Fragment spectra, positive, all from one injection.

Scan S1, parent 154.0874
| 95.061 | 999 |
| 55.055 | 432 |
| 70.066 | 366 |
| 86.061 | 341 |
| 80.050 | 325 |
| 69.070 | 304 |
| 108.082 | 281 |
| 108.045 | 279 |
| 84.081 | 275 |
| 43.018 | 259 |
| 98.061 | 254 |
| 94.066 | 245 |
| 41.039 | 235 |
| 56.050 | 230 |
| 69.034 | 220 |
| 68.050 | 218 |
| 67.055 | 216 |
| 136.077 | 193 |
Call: Ion C8H12NO2+, likely [M+H]+ of C8H11NO2; structure open. Confidence 0.71. Energy setting: 80.
Annotated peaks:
  41.039 = C3H5+
  43.018 = C2H3O+
  55.055 = C4H7+
  56.050 = C3H6N+
  67.055 = C5H7+
  68.050 = C4H6N+
  69.034 = C4H5O+
  69.070 = C5H9+
  70.066 = C4H8N+
  80.050 = C5H6N+
  84.081 = C5H10N+
  86.061 = C4H8NO+
  94.066 = C6H8N+
  98.061 = C5H8NO+
  108.045 = C6H6NO+
  108.082 = C7H10N+
  136.077 = C8H10NO+

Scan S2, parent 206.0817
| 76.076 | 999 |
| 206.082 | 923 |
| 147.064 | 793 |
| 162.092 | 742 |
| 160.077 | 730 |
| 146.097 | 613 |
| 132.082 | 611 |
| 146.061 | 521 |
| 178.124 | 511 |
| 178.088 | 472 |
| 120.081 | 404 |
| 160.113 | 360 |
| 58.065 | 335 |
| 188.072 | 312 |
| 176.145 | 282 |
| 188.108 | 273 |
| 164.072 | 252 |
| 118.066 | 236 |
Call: The ion is C11H12NO3+. Confidence 0.99. Energy setting: 50.
Annotated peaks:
  58.065 = C3H8N+
  118.066 = C8H8N+
  120.081 = C8H10N+
  132.082 = C9H10N+
  146.061 = C9H8NO+
  160.077 = C10H10NO+
  162.092 = C10H12NO+
  164.072 = C9H10NO2+
  178.088 = C10H12NO2+
  188.072 = C11H10NO2+
  206.082 = C11H12NO3+ precursor

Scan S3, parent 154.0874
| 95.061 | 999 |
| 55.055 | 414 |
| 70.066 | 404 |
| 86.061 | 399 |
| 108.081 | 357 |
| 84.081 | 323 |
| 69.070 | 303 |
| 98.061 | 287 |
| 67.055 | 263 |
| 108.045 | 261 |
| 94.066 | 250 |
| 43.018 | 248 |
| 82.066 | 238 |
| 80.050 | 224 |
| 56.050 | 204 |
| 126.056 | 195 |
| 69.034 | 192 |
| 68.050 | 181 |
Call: Ion C8H12NO2+, likely [M+H]+ of C8H11NO2; structure open. Confidence 0.70. Energy setting: 80.
Annotated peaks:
  43.018 = C2H3O+
  55.055 = C4H7+
  56.050 = C3H6N+
  67.055 = C5H7+
  68.050 = C4H6N+
  69.034 = C4H5O+
  69.070 = C5H9+
  70.066 = C4H8N+
  80.050 = C5H6N+
  82.066 = C5H8N+
  84.081 = C5H10N+
  86.061 = C4H8NO+
  94.066 = C6H8N+
  98.061 = C5H8NO+
  108.045 = C6H6NO+
  108.081 = C7H10N+
  126.056 = C6H8NO2+

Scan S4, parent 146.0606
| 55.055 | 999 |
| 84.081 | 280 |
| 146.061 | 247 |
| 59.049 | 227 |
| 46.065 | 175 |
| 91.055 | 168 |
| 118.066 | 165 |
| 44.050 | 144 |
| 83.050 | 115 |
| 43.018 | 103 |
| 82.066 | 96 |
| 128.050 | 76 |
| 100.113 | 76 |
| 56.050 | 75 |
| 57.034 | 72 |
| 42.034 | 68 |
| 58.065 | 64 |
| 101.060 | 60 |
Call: The ion is C9H8NO+. Energy setting: 80.

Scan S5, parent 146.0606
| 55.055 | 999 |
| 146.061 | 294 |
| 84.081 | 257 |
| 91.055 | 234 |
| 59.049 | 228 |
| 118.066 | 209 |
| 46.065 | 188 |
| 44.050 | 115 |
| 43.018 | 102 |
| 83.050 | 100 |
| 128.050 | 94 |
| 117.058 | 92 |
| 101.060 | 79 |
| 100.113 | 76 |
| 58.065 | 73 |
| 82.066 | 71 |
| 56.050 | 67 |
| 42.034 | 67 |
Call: The ion is C9H8NO+. Energy setting: 80.

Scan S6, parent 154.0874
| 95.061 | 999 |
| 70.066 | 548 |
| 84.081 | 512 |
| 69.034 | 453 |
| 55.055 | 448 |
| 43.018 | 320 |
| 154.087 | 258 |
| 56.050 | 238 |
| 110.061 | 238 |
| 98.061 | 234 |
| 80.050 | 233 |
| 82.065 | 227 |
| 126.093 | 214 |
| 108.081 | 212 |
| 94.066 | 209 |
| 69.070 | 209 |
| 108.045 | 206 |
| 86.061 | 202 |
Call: Ion C8H12NO2+, likely [M+H]+ of C8H11NO2; structure open. Confidence 0.70. Energy setting: 80.
Annotated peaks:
  43.018 = C2H3O+
  55.055 = C4H7+
  56.050 = C3H6N+
  69.034 = C4H5O+
  69.070 = C5H9+
  70.066 = C4H8N+
  80.050 = C5H6N+
  82.065 = C5H8N+
  84.081 = C5H10N+
  86.061 = C4H8NO+
  94.066 = C6H8N+
  98.061 = C5H8NO+
  108.045 = C6H6NO+
  108.081 = C7H10N+
  110.061 = C6H8NO+
  126.093 = C7H12NO+
  154.087 = C8H12NO2+ precursor

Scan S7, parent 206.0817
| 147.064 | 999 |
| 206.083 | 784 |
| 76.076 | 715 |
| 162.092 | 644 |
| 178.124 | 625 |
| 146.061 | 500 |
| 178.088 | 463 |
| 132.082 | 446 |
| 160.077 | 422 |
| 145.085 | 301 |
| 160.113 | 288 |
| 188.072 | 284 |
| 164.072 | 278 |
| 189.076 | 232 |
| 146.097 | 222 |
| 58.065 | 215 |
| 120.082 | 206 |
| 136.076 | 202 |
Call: Ion C11H12NO3+, likely [M+H]+ of C11H11NO3; structure open. Confidence 0.79. Energy setting: 50.
Annotated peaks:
  58.065 = C3H8N+
  120.082 = C8H10N+
  132.082 = C9H10N+
  136.076 = C8H10NO+
  146.061 = C9H8NO+
  160.077 = C10H10NO+
  162.092 = C10H12NO+
  164.072 = C9H10NO2+
  178.088 = C10H12NO2+
  188.072 = C11H10NO2+
  206.083 = C11H12NO3+ precursor

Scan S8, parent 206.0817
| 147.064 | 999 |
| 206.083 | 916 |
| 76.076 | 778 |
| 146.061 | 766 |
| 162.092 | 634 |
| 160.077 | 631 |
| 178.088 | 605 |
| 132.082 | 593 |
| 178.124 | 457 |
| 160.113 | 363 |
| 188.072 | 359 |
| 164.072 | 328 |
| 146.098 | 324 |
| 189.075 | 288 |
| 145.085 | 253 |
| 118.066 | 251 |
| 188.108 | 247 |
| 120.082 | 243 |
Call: The ion is C11H12NO3+. Confidence 0.97. Energy setting: 50.
Annotated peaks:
  118.066 = C8H8N+
  120.082 = C8H10N+
  132.082 = C9H10N+
  146.061 = C9H8NO+
  160.077 = C10H10NO+
  162.092 = C10H12NO+
  164.072 = C9H10NO2+
  178.088 = C10H12NO2+
  188.072 = C11H10NO2+
  206.083 = C11H12NO3+ precursor

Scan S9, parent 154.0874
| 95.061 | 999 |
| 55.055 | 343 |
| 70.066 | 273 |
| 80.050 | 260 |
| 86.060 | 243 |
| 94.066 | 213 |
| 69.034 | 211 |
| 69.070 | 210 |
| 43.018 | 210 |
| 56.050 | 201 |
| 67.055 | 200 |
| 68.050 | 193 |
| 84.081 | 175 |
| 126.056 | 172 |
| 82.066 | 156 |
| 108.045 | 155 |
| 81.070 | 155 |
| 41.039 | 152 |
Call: Ion C8H12NO2+, likely [M+H]+ of C8H11NO2; structure open. Confidence 0.70. Energy setting: 80.
Annotated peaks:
  41.039 = C3H5+
  43.018 = C2H3O+
  55.055 = C4H7+
  56.050 = C3H6N+
  67.055 = C5H7+
  68.050 = C4H6N+
  69.034 = C4H5O+
  69.070 = C5H9+
  70.066 = C4H8N+
  80.050 = C5H6N+
  81.070 = C6H9+
  82.066 = C5H8N+
  84.081 = C5H10N+
  86.060 = C4H8NO+
  94.066 = C6H8N+
  108.045 = C6H6NO+
  126.056 = C6H8NO2+

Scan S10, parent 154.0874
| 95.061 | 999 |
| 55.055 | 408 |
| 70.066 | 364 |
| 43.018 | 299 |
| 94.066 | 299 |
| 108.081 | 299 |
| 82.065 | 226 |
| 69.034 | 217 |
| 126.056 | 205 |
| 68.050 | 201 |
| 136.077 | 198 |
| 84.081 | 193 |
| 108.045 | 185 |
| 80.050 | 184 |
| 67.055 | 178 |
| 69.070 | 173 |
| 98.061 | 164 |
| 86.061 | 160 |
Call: Ion C8H12NO2+, likely [M+H]+ of C8H11NO2; structure open. Confidence 0.71. Energy setting: 80.
Annotated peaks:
  43.018 = C2H3O+
  55.055 = C4H7+
  67.055 = C5H7+
  68.050 = C4H6N+
  69.034 = C4H5O+
  69.070 = C5H9+
  70.066 = C4H8N+
  80.050 = C5H6N+
  82.065 = C5H8N+
  84.081 = C5H10N+
  86.061 = C4H8NO+
  94.066 = C6H8N+
  98.061 = C5H8NO+
  108.045 = C6H6NO+
  108.081 = C7H10N+
  126.056 = C6H8NO2+
  136.077 = C8H10NO+

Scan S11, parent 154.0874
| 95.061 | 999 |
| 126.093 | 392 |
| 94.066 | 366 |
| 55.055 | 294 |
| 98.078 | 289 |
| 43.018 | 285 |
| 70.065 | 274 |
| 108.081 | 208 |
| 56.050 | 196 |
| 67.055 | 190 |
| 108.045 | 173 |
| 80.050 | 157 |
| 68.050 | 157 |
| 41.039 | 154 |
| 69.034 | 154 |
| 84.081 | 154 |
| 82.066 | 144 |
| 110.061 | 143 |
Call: Ion C8H12NO2+, likely [M+H]+ of C8H11NO2; structure open. Confidence 0.70. Energy setting: 80.
Annotated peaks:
  41.039 = C3H5+
  43.018 = C2H3O+
  55.055 = C4H7+
  56.050 = C3H6N+
  67.055 = C5H7+
  68.050 = C4H6N+
  69.034 = C4H5O+
  70.065 = C4H8N+
  80.050 = C5H6N+
  82.066 = C5H8N+
  84.081 = C5H10N+
  94.066 = C6H8N+
  108.045 = C6H6NO+
  108.081 = C7H10N+
  110.061 = C6H8NO+
  126.093 = C7H12NO+

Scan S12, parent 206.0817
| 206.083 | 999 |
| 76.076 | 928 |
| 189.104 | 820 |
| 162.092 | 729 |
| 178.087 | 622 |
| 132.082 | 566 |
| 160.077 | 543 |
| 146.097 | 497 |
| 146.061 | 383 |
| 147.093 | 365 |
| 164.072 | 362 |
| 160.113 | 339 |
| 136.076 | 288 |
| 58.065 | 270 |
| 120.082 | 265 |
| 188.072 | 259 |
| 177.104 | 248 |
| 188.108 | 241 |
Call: The ion is C11H12NO3+. A better scan would help confirm this. Confidence 0.95. Energy setting: 50.
Annotated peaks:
  58.065 = C3H8N+
  120.082 = C8H10N+
  132.082 = C9H10N+
  136.076 = C8H10NO+
  146.061 = C9H8NO+
  160.077 = C10H10NO+
  162.092 = C10H12NO+
  164.072 = C9H10NO2+
  178.087 = C10H12NO2+
  188.072 = C11H10NO2+
  206.083 = C11H12NO3+ precursor

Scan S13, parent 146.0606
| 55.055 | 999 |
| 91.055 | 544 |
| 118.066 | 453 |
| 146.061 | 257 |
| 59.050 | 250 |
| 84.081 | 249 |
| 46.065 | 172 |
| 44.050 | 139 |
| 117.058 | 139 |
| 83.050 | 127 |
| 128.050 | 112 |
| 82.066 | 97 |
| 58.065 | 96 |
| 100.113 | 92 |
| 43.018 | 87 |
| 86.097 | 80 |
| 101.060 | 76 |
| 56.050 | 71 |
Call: The ion is C9H8NO+. Energy setting: 80.

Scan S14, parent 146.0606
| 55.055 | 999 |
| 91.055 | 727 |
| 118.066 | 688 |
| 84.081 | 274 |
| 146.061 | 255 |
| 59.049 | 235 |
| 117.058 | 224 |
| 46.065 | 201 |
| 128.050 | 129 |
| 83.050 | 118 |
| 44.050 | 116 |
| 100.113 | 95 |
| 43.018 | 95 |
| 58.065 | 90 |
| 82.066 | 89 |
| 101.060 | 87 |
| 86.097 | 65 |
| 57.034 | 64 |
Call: The ion is C9H8NO+. Energy setting: 80.

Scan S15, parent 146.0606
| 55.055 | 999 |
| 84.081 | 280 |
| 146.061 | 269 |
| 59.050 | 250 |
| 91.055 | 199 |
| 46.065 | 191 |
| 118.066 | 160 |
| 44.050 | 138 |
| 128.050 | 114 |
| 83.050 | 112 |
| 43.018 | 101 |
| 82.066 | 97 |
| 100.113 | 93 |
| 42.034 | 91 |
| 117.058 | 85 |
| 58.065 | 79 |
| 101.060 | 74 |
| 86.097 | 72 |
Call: The ion is C9H8NO+. Energy setting: 80.

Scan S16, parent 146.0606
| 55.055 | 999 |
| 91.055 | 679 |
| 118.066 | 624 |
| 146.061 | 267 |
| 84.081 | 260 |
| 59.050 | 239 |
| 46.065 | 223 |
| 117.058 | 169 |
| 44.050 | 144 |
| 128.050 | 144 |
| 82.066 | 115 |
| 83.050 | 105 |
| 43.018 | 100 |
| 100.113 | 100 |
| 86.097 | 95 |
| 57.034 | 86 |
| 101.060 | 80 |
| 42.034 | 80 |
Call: The ion is C9H8NO+. Energy setting: 80.

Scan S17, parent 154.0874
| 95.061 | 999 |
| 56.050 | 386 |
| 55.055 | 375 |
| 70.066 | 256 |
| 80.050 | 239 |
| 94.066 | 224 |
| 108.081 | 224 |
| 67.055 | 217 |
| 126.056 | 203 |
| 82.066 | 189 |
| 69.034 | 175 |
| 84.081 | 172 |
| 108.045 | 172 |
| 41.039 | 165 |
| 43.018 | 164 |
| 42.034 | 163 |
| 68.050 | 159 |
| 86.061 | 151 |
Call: Ion C8H12NO2+, likely [M+H]+ of C8H11NO2; structure open. Confidence 0.71. Energy setting: 80.
Annotated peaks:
  41.039 = C3H5+
  42.034 = C2H4N+
  43.018 = C2H3O+
  55.055 = C4H7+
  56.050 = C3H6N+
  67.055 = C5H7+
  68.050 = C4H6N+
  69.034 = C4H5O+
  70.066 = C4H8N+
  80.050 = C5H6N+
  82.066 = C5H8N+
  84.081 = C5H10N+
  86.061 = C4H8NO+
  94.066 = C6H8N+
  108.045 = C6H6NO+
  108.081 = C7H10N+
  126.056 = C6H8NO2+

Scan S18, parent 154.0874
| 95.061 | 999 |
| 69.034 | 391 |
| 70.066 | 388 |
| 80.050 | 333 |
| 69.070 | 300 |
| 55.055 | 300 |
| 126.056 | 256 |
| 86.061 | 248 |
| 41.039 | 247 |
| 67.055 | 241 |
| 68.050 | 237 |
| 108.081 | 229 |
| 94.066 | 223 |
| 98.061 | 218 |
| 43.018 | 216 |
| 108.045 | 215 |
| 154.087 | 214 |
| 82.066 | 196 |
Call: Ion C8H12NO2+, likely [M+H]+ of C8H11NO2; structure open. Confidence 0.70. Energy setting: 80.
Annotated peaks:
  41.039 = C3H5+
  43.018 = C2H3O+
  55.055 = C4H7+
  67.055 = C5H7+
  68.050 = C4H6N+
  69.034 = C4H5O+
  69.070 = C5H9+
  70.066 = C4H8N+
  80.050 = C5H6N+
  82.066 = C5H8N+
  86.061 = C4H8NO+
  94.066 = C6H8N+
  98.061 = C5H8NO+
  108.045 = C6H6NO+
  108.081 = C7H10N+
  126.056 = C6H8NO2+
  154.087 = C8H12NO2+ precursor

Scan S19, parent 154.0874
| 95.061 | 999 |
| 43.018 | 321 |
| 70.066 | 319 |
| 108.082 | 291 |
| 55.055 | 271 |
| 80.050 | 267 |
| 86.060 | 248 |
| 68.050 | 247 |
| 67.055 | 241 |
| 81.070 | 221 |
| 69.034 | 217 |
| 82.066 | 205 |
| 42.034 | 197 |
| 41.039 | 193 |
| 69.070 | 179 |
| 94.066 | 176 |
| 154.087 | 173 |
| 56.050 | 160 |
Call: Ion C8H12NO2+, likely [M+H]+ of C8H11NO2; structure open. Confidence 0.70. Energy setting: 80.
Annotated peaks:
  41.039 = C3H5+
  42.034 = C2H4N+
  43.018 = C2H3O+
  55.055 = C4H7+
  56.050 = C3H6N+
  67.055 = C5H7+
  68.050 = C4H6N+
  69.034 = C4H5O+
  69.070 = C5H9+
  70.066 = C4H8N+
  80.050 = C5H6N+
  81.070 = C6H9+
  82.066 = C5H8N+
  86.060 = C4H8NO+
  94.066 = C6H8N+
  108.082 = C7H10N+
  154.087 = C8H12NO2+ precursor

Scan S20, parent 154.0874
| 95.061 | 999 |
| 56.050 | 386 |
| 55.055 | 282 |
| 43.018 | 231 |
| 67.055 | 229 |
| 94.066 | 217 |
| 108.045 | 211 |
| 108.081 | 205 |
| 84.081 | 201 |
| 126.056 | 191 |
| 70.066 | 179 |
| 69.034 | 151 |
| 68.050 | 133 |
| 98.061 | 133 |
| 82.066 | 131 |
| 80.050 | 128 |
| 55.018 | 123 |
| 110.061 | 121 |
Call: Ion C8H12NO2+, likely [M+H]+ of C8H11NO2; structure open. Confidence 0.71. Energy setting: 80.
Annotated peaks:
  43.018 = C2H3O+
  55.018 = C3H3O+
  55.055 = C4H7+
  56.050 = C3H6N+
  67.055 = C5H7+
  68.050 = C4H6N+
  69.034 = C4H5O+
  70.066 = C4H8N+
  80.050 = C5H6N+
  82.066 = C5H8N+
  84.081 = C5H10N+
  94.066 = C6H8N+
  98.061 = C5H8NO+
  108.045 = C6H6NO+
  108.081 = C7H10N+
  110.061 = C6H8NO+
  126.056 = C6H8NO2+

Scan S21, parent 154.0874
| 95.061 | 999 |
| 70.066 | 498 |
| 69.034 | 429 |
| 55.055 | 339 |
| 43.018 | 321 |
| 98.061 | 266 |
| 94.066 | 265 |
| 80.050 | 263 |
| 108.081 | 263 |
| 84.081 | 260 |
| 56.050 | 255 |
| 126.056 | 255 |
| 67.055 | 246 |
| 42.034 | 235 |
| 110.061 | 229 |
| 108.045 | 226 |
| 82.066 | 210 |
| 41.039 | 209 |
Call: Ion C8H12NO2+, likely [M+H]+ of C8H11NO2; structure open. Confidence 0.70. Energy setting: 80.
Annotated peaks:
  41.039 = C3H5+
  42.034 = C2H4N+
  43.018 = C2H3O+
  55.055 = C4H7+
  56.050 = C3H6N+
  67.055 = C5H7+
  69.034 = C4H5O+
  70.066 = C4H8N+
  80.050 = C5H6N+
  82.066 = C5H8N+
  84.081 = C5H10N+
  94.066 = C6H8N+
  98.061 = C5H8NO+
  108.045 = C6H6NO+
  108.081 = C7H10N+
  110.061 = C6H8NO+
  126.056 = C6H8NO2+

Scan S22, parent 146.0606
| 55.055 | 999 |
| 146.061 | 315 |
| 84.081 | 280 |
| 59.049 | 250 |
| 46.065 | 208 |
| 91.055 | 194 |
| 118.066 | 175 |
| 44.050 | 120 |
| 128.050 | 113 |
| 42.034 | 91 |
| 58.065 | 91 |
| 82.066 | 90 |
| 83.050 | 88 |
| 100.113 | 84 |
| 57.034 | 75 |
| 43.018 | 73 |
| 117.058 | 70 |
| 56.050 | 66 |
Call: The ion is C9H8NO+. Energy setting: 80.

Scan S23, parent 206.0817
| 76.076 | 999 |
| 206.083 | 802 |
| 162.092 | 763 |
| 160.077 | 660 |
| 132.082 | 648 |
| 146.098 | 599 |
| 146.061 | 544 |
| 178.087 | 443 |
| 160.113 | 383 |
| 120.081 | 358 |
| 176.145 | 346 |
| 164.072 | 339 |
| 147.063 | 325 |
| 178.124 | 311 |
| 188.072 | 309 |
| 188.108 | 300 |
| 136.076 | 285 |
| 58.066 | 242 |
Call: The ion is C11H12NO3+. Confidence 0.99. Energy setting: 50.
Annotated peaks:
  58.066 = C3H8N+
  120.081 = C8H10N+
  132.082 = C9H10N+
  136.076 = C8H10NO+
  146.061 = C9H8NO+
  160.077 = C10H10NO+
  162.092 = C10H12NO+
  164.072 = C9H10NO2+
  178.087 = C10H12NO2+
  188.072 = C11H10NO2+
  206.083 = C11H12NO3+ precursor

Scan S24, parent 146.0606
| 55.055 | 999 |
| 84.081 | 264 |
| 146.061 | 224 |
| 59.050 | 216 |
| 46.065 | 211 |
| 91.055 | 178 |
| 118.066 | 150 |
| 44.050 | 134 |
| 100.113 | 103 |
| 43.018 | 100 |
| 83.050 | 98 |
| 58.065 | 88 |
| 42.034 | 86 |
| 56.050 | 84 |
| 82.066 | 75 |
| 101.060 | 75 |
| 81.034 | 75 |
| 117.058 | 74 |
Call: The ion is C9H8NO+. Energy setting: 80.

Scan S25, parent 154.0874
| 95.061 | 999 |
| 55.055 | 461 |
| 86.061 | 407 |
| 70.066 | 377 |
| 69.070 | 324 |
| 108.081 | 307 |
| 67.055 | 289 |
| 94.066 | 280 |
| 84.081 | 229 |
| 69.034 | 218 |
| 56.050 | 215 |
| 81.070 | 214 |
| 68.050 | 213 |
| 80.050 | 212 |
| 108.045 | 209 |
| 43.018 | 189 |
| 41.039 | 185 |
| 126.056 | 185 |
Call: Ion C8H12NO2+, likely [M+H]+ of C8H11NO2; structure open. Confidence 0.71. Energy setting: 80.
Annotated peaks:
  41.039 = C3H5+
  43.018 = C2H3O+
  55.055 = C4H7+
  56.050 = C3H6N+
  67.055 = C5H7+
  68.050 = C4H6N+
  69.034 = C4H5O+
  69.070 = C5H9+
  70.066 = C4H8N+
  80.050 = C5H6N+
  81.070 = C6H9+
  84.081 = C5H10N+
  86.061 = C4H8NO+
  94.066 = C6H8N+
  108.045 = C6H6NO+
  108.081 = C7H10N+
  126.056 = C6H8NO2+

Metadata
Instrument: Thermo Orbitrap Exploris 480
Sample metadata: material: feces; clinical group: healthy control; extract: 50% methanol, C18 solid phase extraction; chromatography: Reversed phase; CORTECS UPLC T3 (50 x 2.1mm, 1.6um); sample source: Fecal sample; condition: Control
Project: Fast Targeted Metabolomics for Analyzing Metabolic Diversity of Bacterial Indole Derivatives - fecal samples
